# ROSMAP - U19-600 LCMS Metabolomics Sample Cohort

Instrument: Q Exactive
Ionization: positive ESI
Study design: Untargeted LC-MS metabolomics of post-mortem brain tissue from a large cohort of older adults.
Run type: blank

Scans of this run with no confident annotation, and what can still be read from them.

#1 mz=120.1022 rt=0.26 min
56.050|5.2% C3H6N+
58.066|12.1% C3H8N+
59.050|11.5% C3H7O+
60.045|35.9% C2H6NO+
61.040|27.3%
62.061|28.8% C2H8NO+
62.084|4.1%
72.045|10.2% C3H6NO+
73.053|23.7%
74.061|28.2% C3H8NO+
84.081|18.8% C5H10N+
85.065|13.7% C5H9O+
93.971|6.2%
102.092|50.6% C5H12NO+
120.102|100.0% precursor
Identity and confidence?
Likely formula C5H13NO2 ([M+H]+, ion C5H14NO2+). (p = 0.74).
Chance of each structure for C5H13NO2 [M+H]+: 1-(2-hydroxyethylamino)propan-1-ol, CCC(O)NCCO: 32%; something else: 68%

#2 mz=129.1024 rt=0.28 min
58.066|12.3% C3H8N+
59.061|7.9% C2H7N2+
70.066|27.9% C4H8N+
72.081|43.1% C4H10N+
74.024|10.2%
74.097|8.1% C4H12N+
77.999|9.4%
82.066|17.3% C5H8N+
84.045|17.3% C4H6NO+
84.081|21.0% C5H10N+
85.077|15.1% C4H9N2+
86.061|20.9% C4H8NO+
88.076|8.3% C4H10NO+
99.092|7.8% C5H11N2+
100.076|10.4% C5H10NO+
101.108|13.0% C5H13N2+
111.092|29.8% C6H11N2+
111.969|6.0%
112.076|10.2% C6H10NO+
113.071|5.9% C5H9N2O+
113.964|100.0%
129.102|6.0% precursor
Which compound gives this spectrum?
Likely formula C6H12N2O ([M+H]+, ion C6H13N2O+). (p = 0.83)

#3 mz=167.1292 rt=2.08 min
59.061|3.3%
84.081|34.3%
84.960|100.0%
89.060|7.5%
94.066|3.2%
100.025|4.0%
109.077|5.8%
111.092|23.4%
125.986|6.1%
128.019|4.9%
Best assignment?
Composition C8H15N4+; not identified further. This ion alone may not settle the call. Much of the strong signal is not assigned to this ion.

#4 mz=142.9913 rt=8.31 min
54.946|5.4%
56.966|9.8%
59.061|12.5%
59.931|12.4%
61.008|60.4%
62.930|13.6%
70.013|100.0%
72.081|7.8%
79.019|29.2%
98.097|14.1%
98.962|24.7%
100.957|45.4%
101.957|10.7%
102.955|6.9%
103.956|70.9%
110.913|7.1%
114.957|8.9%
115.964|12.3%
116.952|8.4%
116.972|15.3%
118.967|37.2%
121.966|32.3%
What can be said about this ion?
Likely inorganic or metal-containing ion. (p = 0.65)
